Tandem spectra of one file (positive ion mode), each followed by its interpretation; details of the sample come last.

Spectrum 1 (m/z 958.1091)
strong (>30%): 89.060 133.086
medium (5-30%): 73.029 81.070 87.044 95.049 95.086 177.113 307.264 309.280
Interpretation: Small ions: 95.086 C7H11+, 89.060 C4H9O2+, 87.044 C4H7O2+, 81.070 C6H9+, 73.029 C3H5O2+. Possible markers: 89.060 (polyethylene glycol unit). The spectrum may be mixed. RT = 2.9 min Energy setting: 27.5.

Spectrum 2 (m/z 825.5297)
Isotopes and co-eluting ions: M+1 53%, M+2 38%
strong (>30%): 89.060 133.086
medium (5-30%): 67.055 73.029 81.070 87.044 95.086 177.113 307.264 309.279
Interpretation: Reads as multiply charged ion. Another ion of the same compound would help confirm this. Confidence 0.90. RT = 3.0 min Energy setting: 27.5.

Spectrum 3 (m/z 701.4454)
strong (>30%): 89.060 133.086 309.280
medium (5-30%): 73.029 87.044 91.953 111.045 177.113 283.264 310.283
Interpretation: Small ions: 89.060 C4H9O2+, 87.044 C4H7O2+, 73.029 C3H5O2+. Possible markers: 89.060 (polyethylene glycol unit). Ranked ion formulas (unconfirmed): C37H65O12+, score 0.17. The spectrum may be mixed. RT = 3.0 min Energy setting: 27.5.

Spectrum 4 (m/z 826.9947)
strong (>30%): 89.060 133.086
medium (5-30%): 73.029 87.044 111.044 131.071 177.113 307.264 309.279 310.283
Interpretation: Small ions: 89.060 C4H9O2+, 87.044 C4H7O2+, 73.029 C3H5O2+. Possible markers: 89.060 (polyethylene glycol unit). The spectrum may be mixed. RT = 3.0 min Energy setting: 27.5.

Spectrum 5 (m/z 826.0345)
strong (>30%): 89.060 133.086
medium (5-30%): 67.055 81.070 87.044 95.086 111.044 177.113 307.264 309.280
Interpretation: Small ions: 95.086 C7H11+, 89.060 C4H9O2+, 87.044 C4H7O2+, 81.070 C6H9+, 67.055 C5H7+. Possible markers: 89.060 (polyethylene glycol unit). The spectrum may be mixed. RT = 3.0 min Energy setting: 27.5.

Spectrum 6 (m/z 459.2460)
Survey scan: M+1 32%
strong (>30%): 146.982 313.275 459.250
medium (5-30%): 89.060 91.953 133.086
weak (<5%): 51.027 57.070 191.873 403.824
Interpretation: Likely formula C21H41O7P ([M+Na]+, ion C21H41NaO7P+). This scan alone may not settle the call. Confidence 0.72. RT = 3.0 min Energy setting: 27.5.
Peak assignments: 57.070 = C4H9+ | 89.060 = C4H9O2+ | 133.086 = C6H13O3+ | 146.982 = C2H5NaO4P+ | 313.275 = C19H37O3+ loss of C2H4NaO4P | 459.250 = C21H41NaO7P+ precursor
Ranked candidates for C21H41O7P [M+Na]+: C=COP(=O)(O)OCC(O)COC(=O)CCCCCCCCCCCCCCC, p=0.18 | CCCCCCCCCCCCCCCC(=O)OCC(O)COP1(=O)OCCO1 (in silico), p=0.07 | not listed, p=0.75

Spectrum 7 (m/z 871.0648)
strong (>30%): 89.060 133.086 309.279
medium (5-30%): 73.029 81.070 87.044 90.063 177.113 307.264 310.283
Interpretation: Small ions: 89.060 C4H9O2+, 87.044 C4H7O2+, 81.070 C6H9+, 73.029 C3H5O2+. Possible markers: 89.060 (polyethylene glycol unit). The spectrum may be mixed. RT = 3.0 min Energy setting: 27.5.

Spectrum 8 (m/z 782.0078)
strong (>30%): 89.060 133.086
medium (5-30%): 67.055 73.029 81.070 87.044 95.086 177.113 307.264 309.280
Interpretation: Small ions: 95.086 C7H11+, 89.060 C4H9O2+, 87.044 C4H7O2+, 81.070 C6H9+, 73.029 C3H5O2+, 67.055 C5H7+. Possible markers: 89.060 (polyethylene glycol unit). The spectrum may be mixed. RT = 3.0 min Energy setting: 27.5.

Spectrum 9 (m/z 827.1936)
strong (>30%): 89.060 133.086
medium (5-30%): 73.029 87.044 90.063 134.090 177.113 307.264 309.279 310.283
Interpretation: Small ions: 89.060 C4H9O2+, 87.044 C4H7O2+, 73.029 C3H5O2+. Possible markers: 89.060 (polyethylene glycol unit). The spectrum may be mixed. RT = 3.0 min Energy setting: 27.5.

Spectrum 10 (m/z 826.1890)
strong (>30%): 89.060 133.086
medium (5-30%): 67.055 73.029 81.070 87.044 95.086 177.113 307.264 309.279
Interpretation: Small ions: 95.086 C7H11+, 89.060 C4H9O2+, 87.044 C4H7O2+, 81.070 C6H9+, 73.029 C3H5O2+, 67.055 C5H7+. Possible markers: 89.060 (polyethylene glycol unit). The spectrum may be mixed. RT = 3.1 min Energy setting: 27.5.

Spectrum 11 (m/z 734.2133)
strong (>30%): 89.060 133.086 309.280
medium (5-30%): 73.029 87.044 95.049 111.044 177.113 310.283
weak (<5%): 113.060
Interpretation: Small ions: 89.060 C4H9O2+, 87.044 C4H7O2+, 73.029 C3H5O2+. Possible markers: 89.060 (polyethylene glycol unit). Ranked ion formulas (unconfirmed): C30H40NO20+, score 0.24. The spectrum may be mixed. RT = 3.1 min Energy setting: 27.5.

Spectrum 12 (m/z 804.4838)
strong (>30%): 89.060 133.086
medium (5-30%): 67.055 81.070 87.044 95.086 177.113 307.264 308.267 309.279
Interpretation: Small ions: 95.086 C7H11+, 89.060 C4H9O2+, 87.044 C4H7O2+, 81.070 C6H9+, 67.055 C5H7+. Possible markers: 89.060 (polyethylene glycol unit). The spectrum may be mixed. RT = 3.1 min Energy setting: 27.5.

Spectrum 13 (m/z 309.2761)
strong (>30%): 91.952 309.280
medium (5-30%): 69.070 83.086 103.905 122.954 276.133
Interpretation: Best ion formula, uncertain: C20H37O2+. RT = 3.1 min Energy setting: 27.5.

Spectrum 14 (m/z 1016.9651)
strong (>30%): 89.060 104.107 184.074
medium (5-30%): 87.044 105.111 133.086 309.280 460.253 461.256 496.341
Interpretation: Small ions: 104.107 C5H14NO+, 89.060 C4H9O2+, 87.044 C4H7O2+. Possible markers: 104.107 (choline), 89.060 (polyethylene glycol unit). The spectrum may be mixed. RT = 3.1 min Energy setting: 27.5.

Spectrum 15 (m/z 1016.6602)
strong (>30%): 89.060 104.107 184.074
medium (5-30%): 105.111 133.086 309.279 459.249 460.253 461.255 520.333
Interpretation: Small ions: 104.107 C5H14NO+, 89.060 C4H9O2+. Possible markers: 104.107 (choline), 89.060 (polyethylene glycol unit). The spectrum may be mixed. RT = 3.1 min Energy setting: 27.5.

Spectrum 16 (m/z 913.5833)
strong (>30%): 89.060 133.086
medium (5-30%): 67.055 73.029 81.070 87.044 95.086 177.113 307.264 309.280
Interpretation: Reads as multiply charged ion. Another ion of the same compound would help confirm this. Confidence 0.90. The spectrum may be mixed. RT = 3.1 min Energy setting: 27.5.

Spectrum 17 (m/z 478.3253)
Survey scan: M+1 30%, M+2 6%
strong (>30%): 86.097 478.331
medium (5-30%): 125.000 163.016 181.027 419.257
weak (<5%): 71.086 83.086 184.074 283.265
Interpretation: Probably LPC 16:0, C24H50NO7P, as [M+H-H2O]+. Confidence 0.82. RT = 3.1 min Energy setting: 27.5.
Peak assignments: 86.097 = C5H12N+ | 125.000 = C2H6O4P+ | 163.016 = C5H8O4P+ | 181.027 = C5H10O5P+ | 184.074 = C5H15NO4P+ | 283.265 = C18H35O2+ loss of C6H14NO4P | 419.257 = C21H40O6P+ loss of C3H9N | 478.331 = C24H49NO6P+ precursor

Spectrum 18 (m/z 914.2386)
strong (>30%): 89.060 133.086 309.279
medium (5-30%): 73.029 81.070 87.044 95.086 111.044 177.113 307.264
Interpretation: Small ions: 95.086 C7H11+, 89.060 C4H9O2+, 87.044 C4H7O2+, 81.070 C6H9+, 73.029 C3H5O2+. Possible markers: 89.060 (polyethylene glycol unit). The spectrum may be mixed. RT = 3.1 min Energy setting: 27.5.

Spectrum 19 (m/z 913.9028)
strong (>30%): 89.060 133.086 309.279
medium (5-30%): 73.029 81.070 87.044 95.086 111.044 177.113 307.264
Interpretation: Reads as multiply charged ion. Another ion of the same compound would help confirm this. Confidence 0.90. The spectrum may be mixed. RT = 3.1 min Energy setting: 27.5.

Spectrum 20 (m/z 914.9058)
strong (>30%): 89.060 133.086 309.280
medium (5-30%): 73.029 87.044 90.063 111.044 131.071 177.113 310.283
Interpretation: Small ions: 89.060 C4H9O2+, 87.044 C4H7O2+, 73.029 C3H5O2+. Possible markers: 89.060 (polyethylene glycol unit). The spectrum may be mixed. RT = 3.1 min Energy setting: 27.5.

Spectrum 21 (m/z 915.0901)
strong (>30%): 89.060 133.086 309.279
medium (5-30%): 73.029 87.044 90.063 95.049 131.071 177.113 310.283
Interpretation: Small ions: 89.060 C4H9O2+, 87.044 C4H7O2+, 73.029 C3H5O2+. Possible markers: 89.060 (polyethylene glycol unit). The spectrum may be mixed. RT = 3.1 min Energy setting: 27.5.

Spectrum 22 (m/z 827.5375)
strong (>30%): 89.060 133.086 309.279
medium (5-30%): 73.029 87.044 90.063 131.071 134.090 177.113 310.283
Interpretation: Small ions: 89.060 C4H9O2+, 87.044 C4H7O2+, 73.029 C3H5O2+. Possible markers: 89.060 (polyethylene glycol unit). The spectrum may be mixed. RT = 3.1 min Energy setting: 27.5.

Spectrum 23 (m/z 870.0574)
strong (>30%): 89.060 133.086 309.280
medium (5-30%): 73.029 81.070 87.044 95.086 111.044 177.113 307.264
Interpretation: Small ions: 95.086 C7H11+, 89.060 C4H9O2+, 87.044 C4H7O2+, 81.070 C6H9+, 73.029 C3H5O2+. Possible markers: 89.060 (polyethylene glycol unit). The spectrum may be mixed. RT = 3.2 min Energy setting: 27.5.

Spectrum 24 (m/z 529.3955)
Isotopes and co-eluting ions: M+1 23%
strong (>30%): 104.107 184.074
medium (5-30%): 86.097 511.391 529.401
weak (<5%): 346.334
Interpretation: Small ions: 104.107 C5H14NO+, 86.097 C5H12N+. Possible markers: 104.107 (choline). Ranked ion formulas (unconfirmed): C25H58N2O7P+, score 0.27. RT = 3.2 min Energy setting: 27.5.

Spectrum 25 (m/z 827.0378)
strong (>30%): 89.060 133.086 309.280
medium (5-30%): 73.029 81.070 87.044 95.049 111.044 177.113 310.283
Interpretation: Small ions: 89.060 C4H9O2+, 87.044 C4H7O2+, 81.070 C6H9+, 73.029 C3H5O2+. Possible markers: 89.060 (polyethylene glycol unit). The spectrum may be mixed. RT = 3.2 min Energy setting: 27.5.

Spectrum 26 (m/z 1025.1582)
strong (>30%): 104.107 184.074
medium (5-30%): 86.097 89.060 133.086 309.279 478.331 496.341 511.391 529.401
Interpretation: Small ions: 104.107 C5H14NO+, 89.060 C4H9O2+, 86.097 C5H12N+. Possible markers: 104.107 (choline), 89.060 (polyethylene glycol unit). The spectrum may be mixed. RT = 3.2 min Energy setting: 27.5.

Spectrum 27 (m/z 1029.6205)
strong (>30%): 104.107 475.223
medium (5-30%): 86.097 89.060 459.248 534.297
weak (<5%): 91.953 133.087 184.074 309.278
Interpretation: Small ions: 104.107 C5H14NO+, 89.060 C4H9O2+, 86.097 C5H12N+. Possible markers: 104.107 (choline). RT = 3.2 min Energy setting: 27.5.

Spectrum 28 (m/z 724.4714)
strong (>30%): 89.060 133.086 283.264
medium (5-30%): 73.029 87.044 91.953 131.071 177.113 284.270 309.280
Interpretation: Best ion formula, uncertain: C32H70NO16+. Confidence 0.59. RT = 3.2 min Energy setting: 27.5.
Peak assignments: 73.029 = C3H5O2+ | 87.044 = C4H7O2+ | 89.060 = C4H9O2+ | 131.071 = C6H11O3+ | 133.086 = C6H13O3+ | 177.113 = C8H17O4+ | 283.264 = C18H35O2+ | 309.280 = C20H37O2+
Ranked candidates for C32H66O16 [M+NH4]+: OCCOCCOCCOCCOCCOCCOCCOCCCCOCCOCCOCCOCCOCCOCCOCCO (in silico), p=0.11 | CCOCCOCCOCCOCCOCCOCCOCCOCCOCCOCCOCCOCCOCCOCCOCCO, p=0.04 | not listed, p=0.85

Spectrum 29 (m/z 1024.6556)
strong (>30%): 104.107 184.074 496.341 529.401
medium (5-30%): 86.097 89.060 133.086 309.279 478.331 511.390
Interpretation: Reads as multiply charged ion. Another ion of the same compound would help confirm this. Confidence 0.90. The spectrum may be mixed. RT = 3.2 min Energy setting: 27.5.

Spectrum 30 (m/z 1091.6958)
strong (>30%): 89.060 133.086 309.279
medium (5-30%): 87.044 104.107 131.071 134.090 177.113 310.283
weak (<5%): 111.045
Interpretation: Tentatively the lipid LPC 20:3 (C28H52NO7P, [2M+H]+). Another ion of the same compound would help confirm this. Confidence 0.62. The spectrum may be mixed. RT = 3.2 min Energy setting: 27.5.
Peak assignments: 87.044 = C4H7O2+ | 104.107 = C5H14NO+ | 111.045 = C6H7O2+ | 131.071 = C6H11O3+ | 309.279 = C20H37O2+

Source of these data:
Organism or sample type: Mus musculus
MS platform: Thermo Q Exactive Orbitrap
Sample metadata: medium: control diet; treatment: vehicle; material: blood plasma; chromatography: Reversed phase; Thermo Acclaim C30 (150 x 2.1mm,3um); sample source: Plasma; diet: ctrl
Dataset: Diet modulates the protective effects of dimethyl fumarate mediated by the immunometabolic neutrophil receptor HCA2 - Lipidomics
